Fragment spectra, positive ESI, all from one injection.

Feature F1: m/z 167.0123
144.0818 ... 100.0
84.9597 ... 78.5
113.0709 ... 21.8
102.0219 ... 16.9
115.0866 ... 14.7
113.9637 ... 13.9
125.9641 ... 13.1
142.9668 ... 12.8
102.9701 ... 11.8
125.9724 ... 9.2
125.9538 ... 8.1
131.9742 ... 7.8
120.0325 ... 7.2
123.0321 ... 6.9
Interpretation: Probably not a sample metabolite as such: calcium adduct ion, CaC5H7N2O2+. Estimated probability 0.60. Eluted at 411 s.

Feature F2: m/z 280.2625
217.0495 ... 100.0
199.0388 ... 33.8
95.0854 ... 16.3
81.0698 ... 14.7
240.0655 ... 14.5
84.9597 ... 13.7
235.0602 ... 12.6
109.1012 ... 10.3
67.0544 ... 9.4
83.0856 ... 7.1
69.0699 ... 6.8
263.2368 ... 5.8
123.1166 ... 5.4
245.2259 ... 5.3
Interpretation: The ion is C18H34NO+. Another ion of the same compound would help confirm this. Some main peaks are unassigned, so the spectrum may be mixed. Eluted at 406 s.

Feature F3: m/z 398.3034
357.2782 ... 100.0 C24H37O2+ loss of C2H3N
339.2678 ... 61.0 C24H35O+ loss of C2H5NO
321.2573 ... 32.5 C24H33+ loss of C2H7NO2
195.1378 ... 25.5 C12H19O2+
229.1949 ... 20.4 C17H25+
215.1793 ... 20.0 C16H23+
243.2105 ... 17.8 C18H27+
189.1635 ... 16.6 C14H21+
175.1481 ... 15.5 C13H19+
181.1221 ... 12.1 C11H17O2+
203.1791 ... 10.5 C15H23+
149.1326 ... 10.4 C11H17+
201.1636 ... 8.7 C15H21+
135.1168 ... 8.3 C10H15+
Interpretation: Tentative composition C26H40NO2+. Estimated probability 0.65. Eluted at 399 s.
Possible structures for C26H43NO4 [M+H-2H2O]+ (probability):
- CC(=O)NC1CC2CC(O)CCC2(C)C2CCC3(C)C(C(C)CCC(=O)O)CCC3C12 (0.10)
- CC(=O)NC1CCC2(C)C(C1)CC(O)C1C2CCC2(C)C(C(C)CCC(=O)O)CCC12 (in silico) (0.07)
- other (0.83)

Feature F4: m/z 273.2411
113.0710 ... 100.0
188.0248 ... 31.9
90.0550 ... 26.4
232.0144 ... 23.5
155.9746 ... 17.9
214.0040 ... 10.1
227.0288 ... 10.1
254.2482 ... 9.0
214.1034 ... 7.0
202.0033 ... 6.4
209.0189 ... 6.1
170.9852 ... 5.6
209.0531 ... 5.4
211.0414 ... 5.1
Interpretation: Tentative composition C16H33O3+. Another ion of the same compound would help confirm this. Some main peaks are unassigned, so the spectrum may be mixed. Eluted at 413 s.

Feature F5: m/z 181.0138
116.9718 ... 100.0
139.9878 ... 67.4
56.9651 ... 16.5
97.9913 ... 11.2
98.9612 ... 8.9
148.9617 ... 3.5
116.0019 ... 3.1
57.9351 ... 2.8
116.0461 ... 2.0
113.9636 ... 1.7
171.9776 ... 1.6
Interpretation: Reads as inorganic or metal-containing ion. Estimated probability 0.80. Eluted at 415 s.

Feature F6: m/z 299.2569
258.2426 ... 100.0
97.1011 ... 80.6 C7H13+
83.0855 ... 73.9 C6H11+
69.0700 ... 65.5 C5H9+
230.2478 ... 51.5
95.0855 ... 44.4 C7H11+
81.0699 ... 42.1 C6H9+
109.1012 ... 35.1 C8H13+
121.1011 ... 28.9 C9H13+
111.1169 ... 28.8 C8H15+
149.1327 ... 23.8 C11H17+
147.1169 ... 23.7 C11H15+
57.0702 ... 22.9 C4H9+
55.0546 ... 22.4 C4H7+
Interpretation: The ion is C18H35O3+. Estimated probability 1.00. Eluted at 432 s.

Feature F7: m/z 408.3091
355.2626 ... 100.0 C24H35O2+ loss of 2 H2O + NH3
337.2520 ... 54.7 C24H33O+ loss of H9NO3
373.2733 ... 18.0 C24H37O3+ loss of H2O + NH3
319.2415 ... 10.0 C24H31+ loss of H11NO4
213.1636 ... 5.3 C16H21+
285.2209 ... 3.6
227.1790 ... 2.8
159.1168 ... 2.6
241.1584 ... 2.5
313.2158 ... 2.5
247.1694 ... 2.3
241.1950 ... 2.1
223.1477 ... 2.0
229.1582 ... 1.9
Interpretation: [M+NH4]+ of C24H38O4; probably 7alpha-hydroxy-3-oxo-5beta-cholan-24-oate, CC(CCC(=O)O)C1CCC2C3C(O)CC4CC(=O)CCC4(C)C3CCC12C or a near isomer. Class: Steroids and steroid derivatives. Estimated probability 0.83. Eluted at 400 s.
Possible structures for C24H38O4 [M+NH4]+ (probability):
- 12alpha-hydroxy-3-oxo-5beta-cholan-24-oate, CC(CCC(=O)O)C1CCC2C3CCC4CC(=O)CCC4(C)C3CC(O)C12C (0.28)
- 7alpha-hydroxy-3-oxo-5beta-cholan-24-oate, CC(CCC(=O)O)C1CCC2C3C(O)CC4CC(=O)CCC4(C)C3CCC12C (0.21)
- CC(CCC(=O)O)C1CCC2C3CC(=O)C4CC(O)CCC4(C)C3CCC12C (0.03)
- other (0.48)

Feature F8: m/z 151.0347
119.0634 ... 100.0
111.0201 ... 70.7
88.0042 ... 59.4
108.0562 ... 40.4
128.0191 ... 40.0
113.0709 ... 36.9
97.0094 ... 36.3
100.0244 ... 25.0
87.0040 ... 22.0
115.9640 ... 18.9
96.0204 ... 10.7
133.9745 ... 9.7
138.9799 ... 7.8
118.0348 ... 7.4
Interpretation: Not annotated. Eluted at 409 s.

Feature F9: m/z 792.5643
89.0597 ... 100.0 C4H9O2+
133.0859 ... 44.7 C6H13O3+
85.1012 ... 18.1 C6H13+
71.0856 ... 16.7 C5H11+
87.0441 ... 15.3 C4H7O2+
57.0702 ... 13.9 C4H9+
73.0648 ... 5.8 C4H9O+
177.1120 ... 5.8 C8H17O4+
117.0911 ... 5.6 C6H13O2+
131.0704 ... 3.6
83.0855 ... 2.2
99.1168 ... 2.1
447.3473 ... 1.9
141.1637 ... 1.5
Interpretation: [M+NH4]+ of C38H78O15; probably CCCCCCCCCCOCCOCCOCCOCCOCCOCCOCCOCCOCCOCCOCCOCCOCCOCCO or a near isomer. Class: Organooxygen compounds. Estimated probability 0.71. Eluted at 428 s.
Possible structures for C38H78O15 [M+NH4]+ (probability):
- CCCCCCCCCCOCCOCCOCCOCCOCCOCCOCCOCCOCCOCCOCCOCCOCCOCCO (0.71)
- other (0.29)

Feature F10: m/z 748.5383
89.0596 ... 100.0 C4H9O2+
133.0858 ... 44.8 C6H13O3+
85.1011 ... 18.5 C6H13+
71.0856 ... 18.4 C5H11+
57.0702 ... 14.0 C4H9+
87.0440 ... 13.1 C4H7O2+
177.1120 ... 7.2 C8H17O4+
73.0648 ... 5.5 C4H9O+
117.0909 ... 5.2 C6H13O2+
131.0703 ... 2.4
83.0855 ... 2.2
447.3459 ... 2.1
99.1169 ... 2.1
107.0701 ... 1.7
Interpretation: Tentatively CCCCCCCCCCOCCOCCOCCOCCOCCOCCOCCOCCOCCOCCOCCOCCOCCO or a related isomer (C36H74O14, [M+NH4]+). Class: Organooxygen compounds. Estimated probability 0.61. Eluted at 429 s.
Possible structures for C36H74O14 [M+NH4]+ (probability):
- CCCCCCCCCCOCCOCCOCCOCCOCCOCCOCCOCCOCCOCCOCCOCCOCCO (0.61)
- other (0.39)

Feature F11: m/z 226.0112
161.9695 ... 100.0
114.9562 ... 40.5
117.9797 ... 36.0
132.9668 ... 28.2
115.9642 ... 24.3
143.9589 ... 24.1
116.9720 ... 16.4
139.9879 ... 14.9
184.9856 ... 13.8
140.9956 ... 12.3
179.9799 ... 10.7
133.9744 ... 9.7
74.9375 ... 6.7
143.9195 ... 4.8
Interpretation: Reads as inorganic or metal-containing ion. Estimated probability 0.80. Eluted at 419 s.

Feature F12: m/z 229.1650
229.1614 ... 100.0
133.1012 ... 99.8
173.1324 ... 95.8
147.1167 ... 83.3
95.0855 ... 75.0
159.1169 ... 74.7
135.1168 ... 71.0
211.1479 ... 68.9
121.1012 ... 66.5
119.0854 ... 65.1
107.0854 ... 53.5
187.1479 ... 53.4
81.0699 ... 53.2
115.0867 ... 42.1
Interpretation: The ion is C10H21N4O2+. A better scan would help confirm this. Eluted at 399 s.

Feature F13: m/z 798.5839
355.2628 ... 100.0 C24H35O2+
373.2738 ... 40.3 C24H37O3+
337.2521 ... 27.1 C24H33O+
408.3101 ... 6.6 C24H42NO4+
313.2165 ... 2.1
319.2424 ... 2.0
318.8318 ... 1.3
563.5591 ... 1.2
245.1537 ... 1.2
55.9457 ... 1.1
141.9331 ... 1.1
162.1160 ... 1.1
Interpretation: Tentative composition C48H80NO8+. Another ion of the same compound would help confirm this. Estimated probability 0.80. Eluted at 403 s.

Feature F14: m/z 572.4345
89.0596 ... 100.0 C4H9O2+
133.0858 ... 52.2 C6H13O3+
85.1011 ... 15.3 C6H13+
71.0855 ... 14.7 C5H11+
57.0702 ... 11.5 C4H9+
177.1119 ... 8.6 C8H17O4+
87.0440 ... 6.4 C4H7O2+
73.0648 ... 3.5
117.0910 ... 2.8
131.0701 ... 2.0
83.0855 ... 1.6
141.1637 ... 1.6
99.1168 ... 1.5
107.0701 ... 1.3
Interpretation: Tentatively CCCCCCCCCCOCCOCCOCCOCCOCCOCCOCCOCCOCCO or a related isomer (C28H58O10, [M+NH4]+). Class: Organooxygen compounds. Estimated probability 0.54. Eluted at 433 s.
Possible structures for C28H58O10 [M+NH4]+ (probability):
- CCCCCCCCCCOCCOCCOCCOCCOCCOCCOCCOCCOCCO (0.54)
- CC(C)CCCCCCCOCCOCCOCCOCCOCCOCCOCCOCCOCCO (0.04)
- other (0.42)

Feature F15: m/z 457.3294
285.2425 ... 100.0 C17H33O3+
149.0962 ... 53.8 C10H13O+
109.1013 ... 14.9 C8H13+
155.0104 ... 14.7
187.1480 ... 11.8 C14H19+
95.0855 ... 11.7 C7H11+
177.1634 ... 11.0 C13H21+
193.1591 ... 10.3 C13H21O+
411.3262 ... 9.9 C28H43O2+ loss of CH2O2
233.1540 ... 9.6 C15H21O2+
393.3167 ... 9.0
161.1325 ... 8.5 C12H17+
119.0855 ... 8.5 C9H11+
217.1582 ... 8.4 C15H21O+
Interpretation: The ion is C29H45O4+. A better scan would help confirm this. Estimated probability 0.94. Eluted at 407 s.

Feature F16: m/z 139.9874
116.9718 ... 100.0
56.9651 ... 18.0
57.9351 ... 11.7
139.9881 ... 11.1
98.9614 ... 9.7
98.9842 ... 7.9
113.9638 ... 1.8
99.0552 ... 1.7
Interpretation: Reads as inorganic or metal-containing ion. Estimated probability 0.80. Eluted at 432 s.

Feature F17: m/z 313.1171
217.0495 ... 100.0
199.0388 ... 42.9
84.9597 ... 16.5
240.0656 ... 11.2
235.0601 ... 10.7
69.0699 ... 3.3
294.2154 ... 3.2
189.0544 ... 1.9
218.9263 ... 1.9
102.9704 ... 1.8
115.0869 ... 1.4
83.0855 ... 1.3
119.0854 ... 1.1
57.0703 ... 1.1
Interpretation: Ranked ion formulas (unconfirmed): C17H17N2O4+, score 0.89. Top candidate: [M+H]+ of C17H16N2O4. Under C17H17N2O4+: fragments: 240.0656 C14H10NO3+, 217.0495 C12H9O4+, 199.0388 C12H7O3+. Eluted at 405 s.

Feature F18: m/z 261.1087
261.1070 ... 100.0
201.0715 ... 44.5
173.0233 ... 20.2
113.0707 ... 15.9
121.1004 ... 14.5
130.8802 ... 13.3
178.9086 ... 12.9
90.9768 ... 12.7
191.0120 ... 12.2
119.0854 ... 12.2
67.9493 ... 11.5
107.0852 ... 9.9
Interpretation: Fragments with one fitting formula: 119.0854 C9H11+, 113.0707 C5H9N2O+, 107.0852 C8H11+. Eluted at 408 s.

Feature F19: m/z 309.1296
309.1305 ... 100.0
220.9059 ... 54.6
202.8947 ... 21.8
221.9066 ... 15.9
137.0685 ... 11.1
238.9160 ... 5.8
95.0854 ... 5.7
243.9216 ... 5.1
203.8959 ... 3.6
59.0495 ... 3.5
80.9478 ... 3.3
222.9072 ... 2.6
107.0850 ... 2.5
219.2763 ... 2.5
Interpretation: Fragments with one fitting formula: 95.0854 C7H11+, 59.0495 C3H7O+. Eluted at 397 s.

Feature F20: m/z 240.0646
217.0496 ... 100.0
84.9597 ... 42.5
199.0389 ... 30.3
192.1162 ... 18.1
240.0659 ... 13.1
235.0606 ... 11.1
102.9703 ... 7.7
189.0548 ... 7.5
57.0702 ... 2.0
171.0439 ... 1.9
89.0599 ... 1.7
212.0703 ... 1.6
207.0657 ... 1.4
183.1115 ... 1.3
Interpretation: Probably not a sample metabolite as such: calcium adduct ion, CaC8H14N3O3+. Estimated probability 0.84. Eluted at 430 s.

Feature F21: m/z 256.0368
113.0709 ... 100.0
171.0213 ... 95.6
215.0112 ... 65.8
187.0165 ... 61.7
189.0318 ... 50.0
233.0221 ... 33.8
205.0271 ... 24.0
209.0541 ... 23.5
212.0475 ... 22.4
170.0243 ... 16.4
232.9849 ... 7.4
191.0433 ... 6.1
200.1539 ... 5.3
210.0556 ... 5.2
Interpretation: Losses from the precursor: CO2 to 212.0475. Fragments with one fitting formula: 113.0709 C5H9N2O+. Eluted at 408 s.

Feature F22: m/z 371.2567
371.2567 ... 100.0 C24H35O3+ precursor
235.1690 ... 81.5 C15H23O2+
353.2466 ... 25.2 C24H33O2+ loss of H2O
217.1586 ... 13.6 C15H21O+
335.2359 ... 12.7 C24H31O+ loss of 2 H2O
161.0957 ... 11.7 C11H13O+
175.1116 ... 11.5 C12H15O+
135.1169 ... 10.3 C10H15+
97.0648 ... 8.8 C6H9O+
175.1476 ... 8.6 C13H19+
234.0389 ... 7.8
199.1478 ... 7.8 C15H19+
95.0853 ... 7.4 C7H11+
329.0829 ... 7.0
Interpretation: [M+H]+ of C24H34O3, probably 3-oxochola-4,6-dien-24-oate, CC(CCC(=O)O)C1CCC2C3C=CC4=CC(=O)CCC4(C)C3CCC12C. Class: Steroids and steroid derivatives. Estimated probability 0.84. Eluted at 419 s.
Possible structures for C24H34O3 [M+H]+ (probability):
- 3-oxochola-4,6-dien-24-oate, CC(CCC(=O)O)C1CCC2C3C=CC4=CC(=O)CCC4(C)C3CCC12C (0.84)
- C=CCC1CC2=CC(=O)CCC2(C)C2CCC3(C)C(CC(=O)O)CCC3C12 (0.03)
- other (0.13)

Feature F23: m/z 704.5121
89.0596 ... 100.0 C4H9O2+
133.0859 ... 45.4 C6H13O3+
85.1011 ... 18.0 C6H13+
71.0856 ... 16.9 C5H11+
57.0702 ... 13.2 C4H9+
87.0441 ... 11.2 C4H7O2+
177.1120 ... 7.6 C8H17O4+
73.0648 ... 5.1 C4H9O+
117.0910 ... 4.2 C6H13O2+
131.0704 ... 3.0
99.1167 ... 2.2
447.3463 ... 2.2
83.0855 ... 1.9
141.1636 ... 1.6
Interpretation: Tentatively CCCCCCCCCCOCCOCCOCCOCCOCCOCCOCCOCCOCCOCCOCCOCCO or a related isomer (C34H70O13, [M+NH4]+). Class: Organooxygen compounds. Estimated probability 0.58. Eluted at 430 s.
Possible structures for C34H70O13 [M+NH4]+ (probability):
- CCCCCCCCCCOCCOCCOCCOCCOCCOCCOCCOCCOCCOCCOCCOCCO (0.58)
- other (0.42)

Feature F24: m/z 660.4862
89.0596 ... 100.0 C4H9O2+
133.0858 ... 50.9 C6H13O3+
85.1011 ... 17.9 C6H13+
71.0856 ... 17.5 C5H11+
57.0702 ... 13.9 C4H9+
87.0440 ... 9.7 C4H7O2+
177.1120 ... 7.2 C8H17O4+
117.0910 ... 5.4 C6H13O2+
73.0648 ... 4.5 C4H9O+
131.0702 ... 2.5
83.0856 ... 2.2
141.1637 ... 2.0
99.1169 ... 2.0
447.3449 ... 1.9
Interpretation: Tentatively CCCCCCCCCCOCCOCCOCCOCCOCCOCCOCCOCCOCCOCCOCCO or a related isomer (C32H66O12, [M+NH4]+). Class: Organooxygen compounds. Estimated probability 0.61. Eluted at 431 s.
Possible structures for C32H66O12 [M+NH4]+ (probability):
- CCCCCCCCCCOCCOCCOCCOCCOCCOCCOCCOCCOCCOCCOCCO (0.61)
- other (0.39)

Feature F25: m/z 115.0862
115.0866 ... 100.0 C5H11N2O+ precursor
58.0654 ... 22.0 C3H8N+ loss of C2H3NO
87.0917 ... 14.4 C4H11N2+ loss of CO
56.0498 ... 2.6 C3H6N+ loss of C2H5NO
Interpretation: Likely formula C5H10N2O ([M+H]+, ion C5H11N2O+). Estimated probability 0.90. Eluted at 395 s.
Possible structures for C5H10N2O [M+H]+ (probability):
- 1,3-Dimethyl-2-imidazolidinone, CN1CCN(C)C1=O (0.34)
- 1-methylpiperazin-2-one, CN1CCNCC1=O (0.07)
- other (0.59)

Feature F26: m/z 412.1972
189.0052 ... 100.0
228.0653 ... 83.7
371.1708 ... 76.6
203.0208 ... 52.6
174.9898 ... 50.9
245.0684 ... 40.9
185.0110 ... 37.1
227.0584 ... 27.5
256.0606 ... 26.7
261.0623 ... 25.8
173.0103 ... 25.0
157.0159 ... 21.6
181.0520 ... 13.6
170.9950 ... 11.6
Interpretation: Unknown. Eluted at 395 s.

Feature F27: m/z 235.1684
235.1691 ... 100.0 C15H23O2+ precursor
179.1066 ... 18.9 C11H15O2+ (*c1cc(C=O)cc(C(C)(C)C)c1O)
57.0702 ... 10.5 C4H9+ (*C(C)(C)C)
95.0855 ... 3.4 C7H11+
217.1947 ... 3.2
150.9908 ... 1.7
109.1014 ... 1.7 C8H13+
81.0699 ... 1.6 C6H9+
131.0014 ... 1.5
166.9853 ... 1.5
153.9482 ... 1.3
109.9587 ... 1.2
112.9910 ... 1.2
149.0126 ... 1.2
Interpretation: [M+H]+ of C15H22O2, probably 3,5-Ditert-butyl-4-hydroxybenzaldehyde, CC(C)(C)c1cc(C=O)cc(C(C)(C)C)c1O. Estimated probability 0.81. Eluted at 432 s.
Possible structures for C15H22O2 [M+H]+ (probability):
- 3,5-Ditert-butyl-4-hydroxybenzaldehyde, CC(C)(C)c1cc(C=O)cc(C(C)(C)C)c1O (0.81)
- 3,5-Di-tert-butylsalicylaldehyde, CC(C)(C)c1cc(C=O)c(O)c(C(C)(C)C)c1 (0.06)
- other (0.13)

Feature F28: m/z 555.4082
89.0596 ... 100.0 C4H9O2+
133.0859 ... 37.8 C6H13O3+
85.1012 ... 16.1 C6H13+
71.0856 ... 15.7 C5H11+
57.0702 ... 13.7 C4H9+
87.0441 ... 6.2 C4H7O2+
177.1124 ... 4.4 C8H17O4+
73.0647 ... 3.7
447.3465 ... 2.3
131.0699 ... 1.9
117.0907 ... 1.8
107.0699 ... 1.7
83.0855 ... 1.5
Interpretation: Tentatively CCCCCCCCCCOCCOCCOCCOCCOCCOCCOCCOCCOCCO or a related isomer (C28H58O10, [M+H]+). Class: Organooxygen compounds. Estimated probability 0.53. Eluted at 433 s.
Possible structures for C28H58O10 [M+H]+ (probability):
- CCCCCCCCCCOCCOCCOCCOCCOCCOCCOCCOCCOCCO (0.53)
- CC(C)CCCCCCCOCCOCCOCCOCCOCCOCCOCCOCCOCCO (0.06)
- other (0.41)

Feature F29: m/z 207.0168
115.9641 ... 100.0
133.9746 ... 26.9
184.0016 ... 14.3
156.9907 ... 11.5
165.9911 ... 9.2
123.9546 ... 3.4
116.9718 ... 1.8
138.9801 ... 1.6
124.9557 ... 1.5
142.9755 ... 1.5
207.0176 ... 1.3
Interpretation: Reads as inorganic or metal-containing ion. Estimated probability 0.80. Eluted at 416 s.

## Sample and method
Sample origin: Felis margarita
Instrument: Q Exactive
Study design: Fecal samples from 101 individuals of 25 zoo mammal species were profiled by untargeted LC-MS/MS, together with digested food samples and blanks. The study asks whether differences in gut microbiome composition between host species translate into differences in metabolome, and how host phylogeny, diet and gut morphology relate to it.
Method: LC-MS/MS, Q Exactive, DDA
Material: feces
Extract: 50% methanol
Dataset: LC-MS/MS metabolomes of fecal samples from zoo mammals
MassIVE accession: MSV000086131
